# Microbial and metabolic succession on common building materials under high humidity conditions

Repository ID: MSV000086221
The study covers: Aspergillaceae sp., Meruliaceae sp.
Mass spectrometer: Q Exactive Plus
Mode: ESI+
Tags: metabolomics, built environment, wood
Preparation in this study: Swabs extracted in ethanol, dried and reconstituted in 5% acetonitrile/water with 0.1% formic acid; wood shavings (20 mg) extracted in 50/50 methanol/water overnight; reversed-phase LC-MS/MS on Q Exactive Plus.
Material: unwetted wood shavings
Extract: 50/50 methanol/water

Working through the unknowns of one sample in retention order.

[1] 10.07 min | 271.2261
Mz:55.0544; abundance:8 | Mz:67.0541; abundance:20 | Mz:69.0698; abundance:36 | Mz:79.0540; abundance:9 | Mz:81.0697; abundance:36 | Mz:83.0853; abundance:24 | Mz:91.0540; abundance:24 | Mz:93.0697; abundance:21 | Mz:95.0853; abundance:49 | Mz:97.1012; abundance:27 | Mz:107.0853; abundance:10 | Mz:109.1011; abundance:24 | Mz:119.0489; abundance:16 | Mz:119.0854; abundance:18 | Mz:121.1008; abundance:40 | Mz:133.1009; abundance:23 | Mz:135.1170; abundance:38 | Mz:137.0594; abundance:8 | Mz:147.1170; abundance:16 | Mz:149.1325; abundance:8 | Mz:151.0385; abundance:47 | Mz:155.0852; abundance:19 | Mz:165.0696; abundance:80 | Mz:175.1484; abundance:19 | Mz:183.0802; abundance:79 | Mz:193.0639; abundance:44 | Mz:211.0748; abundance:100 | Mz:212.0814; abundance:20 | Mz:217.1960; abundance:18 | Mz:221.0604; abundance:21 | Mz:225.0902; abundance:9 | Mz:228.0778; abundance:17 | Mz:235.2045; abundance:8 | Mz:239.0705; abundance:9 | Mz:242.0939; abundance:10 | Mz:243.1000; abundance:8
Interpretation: Ion formula probably C16H31O3+. This spectrum alone may not be enough to confirm it.

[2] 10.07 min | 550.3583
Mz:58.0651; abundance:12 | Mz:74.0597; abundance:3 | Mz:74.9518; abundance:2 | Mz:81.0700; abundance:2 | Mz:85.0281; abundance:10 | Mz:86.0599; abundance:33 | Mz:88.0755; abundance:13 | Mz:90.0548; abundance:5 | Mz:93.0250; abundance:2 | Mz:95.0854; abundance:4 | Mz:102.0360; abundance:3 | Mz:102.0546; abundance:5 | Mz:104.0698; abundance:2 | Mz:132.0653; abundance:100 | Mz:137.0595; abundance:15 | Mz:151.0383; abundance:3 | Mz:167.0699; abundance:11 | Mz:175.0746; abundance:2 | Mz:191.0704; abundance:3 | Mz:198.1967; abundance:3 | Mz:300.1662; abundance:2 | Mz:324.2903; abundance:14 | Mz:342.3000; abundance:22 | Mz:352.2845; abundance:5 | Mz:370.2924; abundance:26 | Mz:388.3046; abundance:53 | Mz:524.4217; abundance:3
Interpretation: C27H52NO10+; most likely C27H51NO10 as [M+H]+. No structure assigned.
Peak formulas, by exact mass: 388.3046 = C21H42NO5+ | 352.2845 = C21H38NO3+ | 342.3000 = C20H40NO3+ | 324.2903 = C20H38NO2+ | 167.0699 = C9H11O3+ | 137.0595 = C8H9O2+ | 132.0653 = C5H10NO3+ | 102.0546 = C4H8NO2+ | 90.0548 = C3H8NO2+ | 88.0755 = C4H10NO+ | 86.0599 = C4H8NO+ | 85.0281 = C4H5O2+ | 58.0651 = C3H8N+

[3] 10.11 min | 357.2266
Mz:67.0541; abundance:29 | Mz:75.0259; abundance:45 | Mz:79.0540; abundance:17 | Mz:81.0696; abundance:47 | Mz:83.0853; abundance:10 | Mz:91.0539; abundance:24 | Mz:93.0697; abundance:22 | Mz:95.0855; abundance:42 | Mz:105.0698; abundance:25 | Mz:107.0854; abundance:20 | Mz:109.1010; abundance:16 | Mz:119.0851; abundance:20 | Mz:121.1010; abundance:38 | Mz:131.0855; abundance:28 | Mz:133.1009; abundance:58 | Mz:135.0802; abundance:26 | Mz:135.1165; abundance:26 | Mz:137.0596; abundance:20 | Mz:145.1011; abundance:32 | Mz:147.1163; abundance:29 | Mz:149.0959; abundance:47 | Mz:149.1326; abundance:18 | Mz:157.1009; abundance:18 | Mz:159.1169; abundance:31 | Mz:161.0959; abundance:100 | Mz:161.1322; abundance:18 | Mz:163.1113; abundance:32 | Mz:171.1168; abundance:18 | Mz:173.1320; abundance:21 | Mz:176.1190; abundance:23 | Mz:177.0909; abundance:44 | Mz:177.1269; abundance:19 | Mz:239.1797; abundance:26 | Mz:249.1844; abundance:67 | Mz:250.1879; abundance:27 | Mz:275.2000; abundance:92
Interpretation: Ion formula probably C19H33O6+.
Peak formulas, by exact mass: 275.2000 = C18H27O2+ | 249.1844 = C16H25O2+ | 239.1797 = C18H23+ | 177.1269 = C12H17O+ | 177.0909 = C11H13O2+ | 176.1190 = C12H16O+• | 173.1320 = C13H17+ | 171.1168 = C13H15+ | 163.1113 = C11H15O+ | 161.1322 = C12H17+ | 161.0959 = C11H13O+ | 159.1169 = C12H15+ | 157.1009 = C12H13+ | 149.1326 = C11H17+ | 149.0959 = C10H13O+ | 147.1163 = C11H15+ | 145.1011 = C11H13+ | 137.0596 = C8H9O2+ | 135.1165 = C10H15+ | 135.0802 = C9H11O+ | 133.1009 = C10H13+ | 131.0855 = C10H11+ | 121.1010 = C9H13+ | 119.0851 = C9H11+ | 109.1010 = C8H13+ | 107.0854 = C8H11+ | 105.0698 = C8H9+ | 95.0855 = C7H11+ | 93.0697 = C7H9+ | 91.0539 = C7H7+ | 83.0853 = C6H11+ | 81.0696 = C6H9+ | 79.0540 = C6H7+ | 67.0541 = C5H7+

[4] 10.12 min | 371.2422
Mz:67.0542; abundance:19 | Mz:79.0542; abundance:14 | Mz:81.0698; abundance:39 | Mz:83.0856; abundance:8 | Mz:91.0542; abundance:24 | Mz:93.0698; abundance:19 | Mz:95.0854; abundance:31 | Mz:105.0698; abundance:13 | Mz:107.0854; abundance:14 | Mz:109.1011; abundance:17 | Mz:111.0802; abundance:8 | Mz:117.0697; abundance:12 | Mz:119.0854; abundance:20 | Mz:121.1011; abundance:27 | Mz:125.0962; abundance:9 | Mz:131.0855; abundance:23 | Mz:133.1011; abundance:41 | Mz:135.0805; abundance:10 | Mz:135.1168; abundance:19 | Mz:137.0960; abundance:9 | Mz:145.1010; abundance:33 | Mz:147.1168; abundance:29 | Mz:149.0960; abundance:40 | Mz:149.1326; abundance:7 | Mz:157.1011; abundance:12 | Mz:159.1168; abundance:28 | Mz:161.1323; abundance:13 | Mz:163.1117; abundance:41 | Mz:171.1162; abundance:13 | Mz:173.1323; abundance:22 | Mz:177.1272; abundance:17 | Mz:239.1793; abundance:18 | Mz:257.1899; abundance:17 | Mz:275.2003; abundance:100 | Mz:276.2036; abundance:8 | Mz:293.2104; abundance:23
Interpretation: C20H35O6+; most likely C20H34O6 as [M+H]+. No structure assigned.
Peak formulas, by exact mass: 293.2104 = C18H29O3+ | 275.2003 = C18H27O2+ | 257.1899 = C18H25O+ | 239.1793 = C18H23+ | 177.1272 = C12H17O+ | 173.1323 = C13H17+ | 171.1162 = C13H15+ | 163.1117 = C11H15O+ | 161.1323 = C12H17+ | 159.1168 = C12H15+ | 157.1011 = C12H13+ | 149.1326 = C11H17+ | 149.0960 = C10H13O+ | 147.1168 = C11H15+ | 145.1010 = C11H13+ | 137.0960 = C9H13O+ | 135.1168 = C10H15+ | 135.0805 = C9H11O+ | 133.1011 = C10H13+ | 131.0855 = C10H11+ | 125.0962 = C8H13O+ | 121.1011 = C9H13+ | 119.0854 = C9H11+ | 117.0697 = C9H9+ | 111.0802 = C7H11O+ | 109.1011 = C8H13+ | 107.0854 = C8H11+ | 105.0698 = C8H9+ | 95.0854 = C7H11+ | 93.0698 = C7H9+ | 91.0542 = C7H7+ | 83.0856 = C6H11+ | 81.0698 = C6H9+ | 79.0542 = C6H7+ | 67.0542 = C5H7+

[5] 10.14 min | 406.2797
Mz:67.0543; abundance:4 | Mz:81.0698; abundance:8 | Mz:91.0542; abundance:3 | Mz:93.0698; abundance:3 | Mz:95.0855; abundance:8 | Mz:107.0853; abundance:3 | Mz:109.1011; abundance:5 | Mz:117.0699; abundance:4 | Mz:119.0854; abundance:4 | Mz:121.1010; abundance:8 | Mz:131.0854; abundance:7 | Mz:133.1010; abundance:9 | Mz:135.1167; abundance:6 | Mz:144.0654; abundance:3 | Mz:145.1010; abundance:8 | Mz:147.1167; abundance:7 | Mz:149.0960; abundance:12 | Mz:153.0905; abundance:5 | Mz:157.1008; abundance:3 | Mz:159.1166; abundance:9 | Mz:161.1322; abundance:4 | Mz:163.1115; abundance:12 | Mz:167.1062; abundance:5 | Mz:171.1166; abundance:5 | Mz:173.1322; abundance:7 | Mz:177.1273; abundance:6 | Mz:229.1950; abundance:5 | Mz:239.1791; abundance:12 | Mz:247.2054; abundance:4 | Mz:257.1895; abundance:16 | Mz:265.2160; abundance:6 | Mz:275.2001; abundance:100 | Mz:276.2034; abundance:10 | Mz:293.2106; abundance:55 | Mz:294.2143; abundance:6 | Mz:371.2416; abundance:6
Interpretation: Ion formula probably C20H40NO7+. Another ion of the same compound would help confirm this.
Peak formulas, by exact mass: 371.2416 = C20H35O6+ | 293.2106 = C18H29O3+ | 275.2001 = C18H27O2+ | 265.2160 = C17H29O2+ | 257.1895 = C18H25O+ | 229.1950 = C17H25+ | 177.1273 = C12H17O+ | 173.1322 = C13H17+ | 171.1166 = C13H15+ | 167.1062 = C10H15O2+ | 163.1115 = C11H15O+ | 161.1322 = C12H17+ | 159.1166 = C12H15+ | 153.0905 = C9H13O2+ | 149.0960 = C10H13O+ | 147.1167 = C11H15+ | 145.1010 = C11H13+ | 135.1167 = C10H15+ | 133.1010 = C10H13+ | 131.0854 = C10H11+ | 121.1010 = C9H13+ | 109.1011 = C8H13+ | 95.0855 = C7H11+ | 81.0698 = C6H9+

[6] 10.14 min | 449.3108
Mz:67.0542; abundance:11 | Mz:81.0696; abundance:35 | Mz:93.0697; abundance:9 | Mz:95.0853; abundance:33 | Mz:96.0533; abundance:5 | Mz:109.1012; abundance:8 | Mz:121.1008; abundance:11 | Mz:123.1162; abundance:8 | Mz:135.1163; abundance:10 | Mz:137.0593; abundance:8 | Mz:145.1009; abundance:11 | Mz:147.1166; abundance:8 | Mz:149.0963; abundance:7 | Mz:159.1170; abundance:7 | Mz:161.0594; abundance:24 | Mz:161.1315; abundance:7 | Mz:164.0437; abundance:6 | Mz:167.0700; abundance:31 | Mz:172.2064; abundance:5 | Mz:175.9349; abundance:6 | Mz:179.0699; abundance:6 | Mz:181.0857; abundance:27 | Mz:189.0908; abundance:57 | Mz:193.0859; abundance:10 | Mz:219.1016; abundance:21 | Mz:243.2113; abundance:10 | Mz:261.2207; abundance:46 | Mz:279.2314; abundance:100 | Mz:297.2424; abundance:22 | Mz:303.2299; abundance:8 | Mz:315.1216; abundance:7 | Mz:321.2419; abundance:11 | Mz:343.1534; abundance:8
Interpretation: Low-mass fragments fit 161.1315 C12H17+, 159.1170 C12H15+, 149.0963 C10H13O+, 147.1166 C11H15+, 145.1009 C11H13+, 135.1163 C10H15+, 123.1162 C9H15+, 121.1008 C9H13+, 109.1012 C8H13+, 95.0853 C7H11+, 93.0697 C7H9+, 81.0696 C6H9+, 67.0542 C5H7+. Ranked ion formulas (unconfirmed): C24H41N4O4+, score 0.10.

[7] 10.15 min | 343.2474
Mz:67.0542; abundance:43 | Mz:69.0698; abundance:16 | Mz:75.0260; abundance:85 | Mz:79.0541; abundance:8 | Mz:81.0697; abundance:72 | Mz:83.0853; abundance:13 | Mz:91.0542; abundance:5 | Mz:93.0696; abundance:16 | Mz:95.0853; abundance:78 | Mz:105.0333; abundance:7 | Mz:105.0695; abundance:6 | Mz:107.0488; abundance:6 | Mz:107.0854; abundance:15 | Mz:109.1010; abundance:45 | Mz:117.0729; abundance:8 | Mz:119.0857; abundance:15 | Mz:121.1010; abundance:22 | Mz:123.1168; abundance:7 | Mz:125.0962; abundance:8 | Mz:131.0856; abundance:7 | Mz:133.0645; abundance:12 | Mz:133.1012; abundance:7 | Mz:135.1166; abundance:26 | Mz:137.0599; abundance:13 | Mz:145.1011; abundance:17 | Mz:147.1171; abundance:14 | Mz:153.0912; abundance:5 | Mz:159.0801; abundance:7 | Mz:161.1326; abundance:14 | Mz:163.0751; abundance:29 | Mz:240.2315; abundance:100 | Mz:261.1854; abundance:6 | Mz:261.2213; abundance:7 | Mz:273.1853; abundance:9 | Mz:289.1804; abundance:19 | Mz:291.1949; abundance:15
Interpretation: C19H35O5+; most likely C19H34O5 as [M+H]+. No structure assigned.
Peak formulas, by exact mass: 291.1949 = C18H27O3+ | 273.1853 = C18H25O2+ | 261.2213 = C18H29O+ | 261.1854 = C17H25O2+ | 163.0751 = C10H11O2+ | 161.1326 = C12H17+ | 159.0801 = C11H11O+ | 153.0912 = C9H13O2+ | 147.1171 = C11H15+ | 145.1011 = C11H13+ | 137.0599 = C8H9O2+ | 135.1166 = C10H15+ | 133.1012 = C10H13+ | 133.0645 = C9H9O+ | 131.0856 = C10H11+ | 125.0962 = C8H13O+ | 123.1168 = C9H15+ | 121.1010 = C9H13+ | 119.0857 = C9H11+ | 109.1010 = C8H13+ | 107.0854 = C8H11+ | 107.0488 = C7H7O+ | 105.0695 = C8H9+ | 105.0333 = C7H5O+ | 95.0853 = C7H11+ | 93.0696 = C7H9+ | 91.0542 = C7H7+ | 83.0853 = C6H11+ | 81.0697 = C6H9+ | 79.0541 = C6H7+ | 69.0698 = C5H9+ | 67.0542 = C5H7+

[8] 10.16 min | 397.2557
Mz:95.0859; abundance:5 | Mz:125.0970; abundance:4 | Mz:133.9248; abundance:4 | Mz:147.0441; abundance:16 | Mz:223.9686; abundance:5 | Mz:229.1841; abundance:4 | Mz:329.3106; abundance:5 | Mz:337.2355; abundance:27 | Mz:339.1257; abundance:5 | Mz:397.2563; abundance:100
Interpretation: Ion formula probably C20H38NaO6+.
Peak formulas, by exact mass: 397.2563 = C20H38NaO6+ (precursor) | 337.2355 = C18H34NaO4+ | 147.0441 = C9H7O2+ | 95.0859 = C7H11+

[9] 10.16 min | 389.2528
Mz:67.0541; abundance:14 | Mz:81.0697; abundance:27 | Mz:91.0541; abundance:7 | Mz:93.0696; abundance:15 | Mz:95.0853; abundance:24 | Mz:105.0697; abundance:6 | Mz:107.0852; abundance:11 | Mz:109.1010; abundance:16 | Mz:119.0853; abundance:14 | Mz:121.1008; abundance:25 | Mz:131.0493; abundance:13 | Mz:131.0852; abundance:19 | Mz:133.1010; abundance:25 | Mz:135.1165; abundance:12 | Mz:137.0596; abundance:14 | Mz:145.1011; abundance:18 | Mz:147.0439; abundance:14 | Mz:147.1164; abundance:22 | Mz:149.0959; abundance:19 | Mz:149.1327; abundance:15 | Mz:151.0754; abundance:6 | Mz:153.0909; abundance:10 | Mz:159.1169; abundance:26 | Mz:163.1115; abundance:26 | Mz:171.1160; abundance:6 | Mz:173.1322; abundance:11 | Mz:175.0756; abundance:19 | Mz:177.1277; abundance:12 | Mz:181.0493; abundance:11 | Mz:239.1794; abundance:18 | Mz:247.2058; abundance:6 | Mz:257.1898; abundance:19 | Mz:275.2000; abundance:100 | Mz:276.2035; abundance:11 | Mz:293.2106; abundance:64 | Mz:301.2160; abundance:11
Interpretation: Ion formula probably C20H37O7+. Another ion of the same compound would help confirm this.
Peak formulas, by exact mass: 293.2106 = C18H29O3+ | 275.2000 = C18H27O2+ | 257.1898 = C18H25O+ | 247.2058 = C17H27O+ | 239.1794 = C18H23+ | 181.0493 = C9H9O4+ | 177.1277 = C12H17O+ | 175.0756 = C11H11O2+ | 173.1322 = C13H17+ | 171.1160 = C13H15+ | 163.1115 = C11H15O+ | 159.1169 = C12H15+ | 153.0909 = C9H13O2+ | 151.0754 = C9H11O2+ | 149.1327 = C11H17+ | 149.0959 = C10H13O+ | 147.1164 = C11H15+ | 147.0439 = C9H7O2+ | 145.1011 = C11H13+ | 137.0596 = C8H9O2+ | 135.1165 = C10H15+ | 133.1010 = C10H13+ | 131.0852 = C10H11+ | 131.0493 = C9H7O+ | 121.1008 = C9H13+ | 119.0853 = C9H11+ | 109.1010 = C8H13+ | 107.0852 = C8H11+ | 105.0697 = C8H9+ | 95.0853 = C7H11+ | 93.0696 = C7H9+ | 91.0541 = C7H7+ | 81.0697 = C6H9+ | 67.0541 = C5H7+

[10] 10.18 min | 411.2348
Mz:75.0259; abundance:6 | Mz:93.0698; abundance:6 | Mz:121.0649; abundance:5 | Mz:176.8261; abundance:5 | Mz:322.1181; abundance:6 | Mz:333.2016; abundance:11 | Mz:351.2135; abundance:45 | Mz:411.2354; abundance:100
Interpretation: Ion formula probably C20H36NaO7+.
Peak formulas, by exact mass: 411.2354 = C20H36NaO7+ (precursor) | 351.2135 = C18H32NaO5+ | 333.2016 = C18H30NaO4+ | 121.0649 = C8H9O+ | 93.0698 = C7H9+
Ranked candidates for C20H36O7 [M+Na]+: 17% CCOCC(C)(COC(C)=O)CC(C)(COC(C)=O)CC(C)COC(C)=O | 5% CCC(CC(C)C(O)C=CC=CCC(C)O)C(O)C(OC)C(O)CC(=O)O (in silico) | 78% not listed

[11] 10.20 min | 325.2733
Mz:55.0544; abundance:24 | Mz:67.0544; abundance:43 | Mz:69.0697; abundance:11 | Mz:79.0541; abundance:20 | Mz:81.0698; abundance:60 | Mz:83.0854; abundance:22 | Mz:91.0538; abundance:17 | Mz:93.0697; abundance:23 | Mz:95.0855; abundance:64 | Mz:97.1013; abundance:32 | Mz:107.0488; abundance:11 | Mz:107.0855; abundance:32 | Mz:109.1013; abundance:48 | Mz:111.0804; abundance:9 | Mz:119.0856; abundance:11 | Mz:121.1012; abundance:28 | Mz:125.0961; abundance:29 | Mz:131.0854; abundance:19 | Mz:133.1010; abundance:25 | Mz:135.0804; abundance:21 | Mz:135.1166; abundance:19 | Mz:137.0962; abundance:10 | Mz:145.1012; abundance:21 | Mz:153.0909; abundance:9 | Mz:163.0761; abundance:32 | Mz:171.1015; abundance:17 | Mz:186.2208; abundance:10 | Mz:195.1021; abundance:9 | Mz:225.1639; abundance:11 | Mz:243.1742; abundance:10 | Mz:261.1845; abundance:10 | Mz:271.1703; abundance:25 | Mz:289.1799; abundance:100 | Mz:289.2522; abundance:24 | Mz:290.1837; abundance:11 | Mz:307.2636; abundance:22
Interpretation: Ion formula C20H37O3+; adduct and structure open.
Peak formulas, by exact mass: 307.2636 = C20H35O2+ | 289.2522 = C20H33O+ | 171.1015 = C9H15O3+ | 153.0909 = C9H13O2+ | 145.1012 = C11H13+ | 137.0962 = C9H13O+ | 135.1166 = C10H15+ | 135.0804 = C9H11O+ | 133.1010 = C10H13+ | 131.0854 = C10H11+ | 125.0961 = C8H13O+ | 121.1012 = C9H13+ | 119.0856 = C9H11+ | 111.0804 = C7H11O+ | 109.1013 = C8H13+ | 107.0855 = C8H11+ | 107.0488 = C7H7O+ | 97.1013 = C7H13+ | 95.0855 = C7H11+ | 93.0697 = C7H9+ | 91.0538 = C7H7+ | 83.0854 = C6H11+ | 81.0698 = C6H9+ | 79.0541 = C6H7+ | 69.0697 = C5H9+ | 67.0544 = C5H7+ | 55.0544 = C4H7+

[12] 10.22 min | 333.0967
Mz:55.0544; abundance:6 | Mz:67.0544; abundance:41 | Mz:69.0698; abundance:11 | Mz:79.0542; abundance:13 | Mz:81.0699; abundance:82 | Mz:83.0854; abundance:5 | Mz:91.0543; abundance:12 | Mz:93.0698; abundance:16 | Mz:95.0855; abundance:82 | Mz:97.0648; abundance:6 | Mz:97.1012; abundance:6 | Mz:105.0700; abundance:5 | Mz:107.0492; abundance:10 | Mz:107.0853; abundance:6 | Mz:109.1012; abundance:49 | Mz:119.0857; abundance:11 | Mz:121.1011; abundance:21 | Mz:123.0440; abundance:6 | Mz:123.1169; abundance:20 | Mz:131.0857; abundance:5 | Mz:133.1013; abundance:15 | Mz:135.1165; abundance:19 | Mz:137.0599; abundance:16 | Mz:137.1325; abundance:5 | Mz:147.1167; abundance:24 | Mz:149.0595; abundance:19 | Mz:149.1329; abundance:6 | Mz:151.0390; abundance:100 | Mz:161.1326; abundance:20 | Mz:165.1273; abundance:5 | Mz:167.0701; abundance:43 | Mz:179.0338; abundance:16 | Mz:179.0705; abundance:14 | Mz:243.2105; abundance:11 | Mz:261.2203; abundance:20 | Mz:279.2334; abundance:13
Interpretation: C17H17O7+; most likely C17H16O7 as [M+H]+. No structure assigned. A better scan would help confirm this.
Peak formulas, by exact mass: 179.0705 = C10H11O3+ | 179.0338 = C9H7O4+ | 167.0701 = C9H11O3+ | 151.0390 = C8H7O3+ | 149.0595 = C9H9O2+ | 137.0599 = C8H9O2+ | 133.1013 = C10H13+ | 131.0857 = C10H11+ | 123.0440 = C7H7O2+ | 121.1011 = C9H13+ | 119.0857 = C9H11+ | 107.0853 = C8H11+ | 107.0492 = C7H7O+ | 105.0700 = C8H9+ | 97.0648 = C6H9O+ | 95.0855 = C7H11+ | 93.0698 = C7H9+ | 91.0543 = C7H7+ | 83.0854 = C6H11+ | 81.0699 = C6H9+ | 79.0542 = C6H7+ | 69.0698 = C5H9+ | 67.0544 = C5H7+ | 55.0544 = C4H7+

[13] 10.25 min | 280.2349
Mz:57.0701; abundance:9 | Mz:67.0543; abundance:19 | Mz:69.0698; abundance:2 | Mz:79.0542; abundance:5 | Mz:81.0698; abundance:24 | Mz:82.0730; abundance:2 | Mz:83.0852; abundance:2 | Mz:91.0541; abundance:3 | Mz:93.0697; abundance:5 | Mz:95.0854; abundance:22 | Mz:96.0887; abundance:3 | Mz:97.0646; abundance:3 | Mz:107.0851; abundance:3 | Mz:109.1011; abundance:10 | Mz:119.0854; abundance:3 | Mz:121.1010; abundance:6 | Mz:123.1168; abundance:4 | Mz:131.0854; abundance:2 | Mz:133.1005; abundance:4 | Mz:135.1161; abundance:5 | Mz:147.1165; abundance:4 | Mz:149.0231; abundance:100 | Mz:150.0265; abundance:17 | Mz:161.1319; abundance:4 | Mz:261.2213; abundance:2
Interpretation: Ion formula probably C18H31O2+. The selected precursor is its M+1 isotope peak.

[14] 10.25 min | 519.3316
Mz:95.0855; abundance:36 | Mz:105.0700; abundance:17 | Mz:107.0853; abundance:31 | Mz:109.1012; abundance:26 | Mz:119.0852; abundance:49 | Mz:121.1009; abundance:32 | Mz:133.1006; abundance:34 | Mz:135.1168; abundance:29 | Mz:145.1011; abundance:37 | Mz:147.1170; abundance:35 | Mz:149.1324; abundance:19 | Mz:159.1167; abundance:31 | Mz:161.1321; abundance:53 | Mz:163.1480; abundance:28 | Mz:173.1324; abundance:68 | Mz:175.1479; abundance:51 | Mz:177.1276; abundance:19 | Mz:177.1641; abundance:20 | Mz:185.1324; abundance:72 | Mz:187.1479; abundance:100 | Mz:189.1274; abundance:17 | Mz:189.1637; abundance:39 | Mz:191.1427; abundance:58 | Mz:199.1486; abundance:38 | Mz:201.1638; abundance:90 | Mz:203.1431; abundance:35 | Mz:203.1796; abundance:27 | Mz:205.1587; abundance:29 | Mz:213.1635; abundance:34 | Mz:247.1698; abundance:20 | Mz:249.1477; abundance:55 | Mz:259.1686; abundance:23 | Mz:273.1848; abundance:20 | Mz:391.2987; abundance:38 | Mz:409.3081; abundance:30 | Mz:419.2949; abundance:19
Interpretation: Tentatively CC1(C)CCC2(C(=O)O)CCC3(C)C(=CCC4C5(C)CC(O)C(O)C(C)(C(=O)O)C5CCC43C)C2C1O or a related isomer (C30H46O7, [M+H]+). Likely class: Prenol lipids.
Peak formulas, by exact mass: 419.2949 = C29H39O2+ | 409.3081 = C28H41O2+ | 391.2987 = C28H39O+ | 273.1848 = C18H25O2+ | 259.1686 = C17H23O2+ | 249.1477 = C15H21O3+ | 247.1698 = C16H23O2+ | 213.1635 = C16H21+ | 205.1587 = C14H21O+ | 203.1796 = C15H23+ | 203.1431 = C14H19O+ | 201.1638 = C15H21+ | 199.1486 = C15H19+ | 191.1427 = C13H19O+ | 189.1637 = C14H21+ | 189.1274 = C13H17O+ | 187.1479 = C14H19+ | 185.1324 = C14H17+ | 177.1641 = C13H21+ | 177.1276 = C12H17O+ | 175.1479 = C13H19+ | 173.1324 = C13H17+ | 163.1480 = C12H19+ | 161.1321 = C12H17+ | 159.1167 = C12H15+ | 149.1324 = C11H17+ | 147.1170 = C11H15+ | 145.1011 = C11H13+ | 135.1168 = C10H15+ | 133.1006 = C10H13+ | 121.1009 = C9H13+ | 119.0852 = C9H11+ | 109.1012 = C8H13+ | 107.0853 = C8H11+ | 105.0700 = C8H9+ | 95.0855 = C7H11+

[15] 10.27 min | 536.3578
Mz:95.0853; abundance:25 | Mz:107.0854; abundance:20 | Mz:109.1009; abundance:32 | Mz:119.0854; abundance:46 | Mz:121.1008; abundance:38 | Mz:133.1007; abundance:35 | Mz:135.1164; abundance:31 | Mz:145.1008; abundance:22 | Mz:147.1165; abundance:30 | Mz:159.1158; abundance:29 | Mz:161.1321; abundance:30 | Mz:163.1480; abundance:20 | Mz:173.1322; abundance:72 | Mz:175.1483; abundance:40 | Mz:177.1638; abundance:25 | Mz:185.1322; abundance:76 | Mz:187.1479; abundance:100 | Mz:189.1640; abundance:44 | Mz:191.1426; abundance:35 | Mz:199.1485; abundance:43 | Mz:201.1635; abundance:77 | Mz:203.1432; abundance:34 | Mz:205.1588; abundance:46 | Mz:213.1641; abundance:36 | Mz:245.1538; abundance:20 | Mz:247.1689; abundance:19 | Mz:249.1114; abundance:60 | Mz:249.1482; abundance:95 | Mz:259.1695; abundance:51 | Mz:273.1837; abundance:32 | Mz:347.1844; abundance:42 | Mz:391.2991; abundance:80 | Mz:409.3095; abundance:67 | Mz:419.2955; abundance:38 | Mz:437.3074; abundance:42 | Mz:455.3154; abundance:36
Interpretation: [M+NH4]+ of C30H46O7; probably CC1(C)CCC2(C(=O)O)CCC3(C)C(=CCC4C5(C)CC(O)C(O)C(C)(C(=O)O)C5CCC43C)C2C1O or a near isomer. Likely class: Prenol lipids.
Peak formulas, by exact mass: 455.3154 = C29H43O4+ | 419.2955 = C29H39O2+ | 409.3095 = C28H41O2+ | 391.2991 = C28H39O+ | 347.1844 = C20H27O5+ | 273.1837 = C18H25O2+ | 259.1695 = C17H23O2+ | 249.1482 = C15H21O3+ | 249.1114 = C14H17O4+ | 247.1689 = C16H23O2+ | 245.1538 = C16H21O2+ | 213.1641 = C16H21+ | 205.1588 = C14H21O+ | 203.1432 = C14H19O+ | 201.1635 = C15H21+ | 199.1485 = C15H19+ | 191.1426 = C13H19O+ | 189.1640 = C14H21+ | 187.1479 = C14H19+ | 185.1322 = C14H17+ | 177.1638 = C13H21+ | 175.1483 = C13H19+ | 173.1322 = C13H17+ | 163.1480 = C12H19+ | 161.1321 = C12H17+ | 159.1158 = C12H15+ | 147.1165 = C11H15+ | 145.1008 = C11H13+ | 135.1164 = C10H15+ | 133.1007 = C10H13+ | 121.1008 = C9H13+ | 119.0854 = C9H11+ | 109.1009 = C8H13+ | 107.0854 = C8H11+ | 95.0853 = C7H11+

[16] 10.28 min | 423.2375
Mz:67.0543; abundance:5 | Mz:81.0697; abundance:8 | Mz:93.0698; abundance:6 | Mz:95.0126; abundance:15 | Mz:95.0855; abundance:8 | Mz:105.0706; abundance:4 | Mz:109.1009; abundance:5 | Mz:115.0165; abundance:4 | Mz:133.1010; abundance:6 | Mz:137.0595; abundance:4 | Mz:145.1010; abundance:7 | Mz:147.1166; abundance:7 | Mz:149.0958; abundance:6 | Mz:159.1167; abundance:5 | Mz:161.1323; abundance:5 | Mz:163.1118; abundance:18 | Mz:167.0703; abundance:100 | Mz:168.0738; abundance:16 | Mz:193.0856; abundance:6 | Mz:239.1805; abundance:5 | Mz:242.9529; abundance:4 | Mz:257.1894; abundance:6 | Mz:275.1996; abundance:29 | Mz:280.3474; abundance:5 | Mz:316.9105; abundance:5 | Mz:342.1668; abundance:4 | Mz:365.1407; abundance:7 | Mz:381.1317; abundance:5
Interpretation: Ion formula probably C23H35O7+.
Peak formulas, by exact mass: 275.1996 = C18H27O2+ | 257.1894 = C18H25O+ | 193.0856 = C11H13O3+ | 167.0703 = C9H11O3+ | 163.1118 = C11H15O+ | 161.1323 = C12H17+ | 159.1167 = C12H15+ | 149.0958 = C10H13O+ | 147.1166 = C11H15+ | 145.1010 = C11H13+ | 137.0595 = C8H9O2+ | 133.1010 = C10H13+ | 109.1009 = C8H13+ | 105.0706 = C8H9+ | 95.0855 = C7H11+ | 95.0126 = C5H3O2+ | 93.0698 = C7H9+ | 81.0697 = C6H9+ | 67.0543 = C5H7+
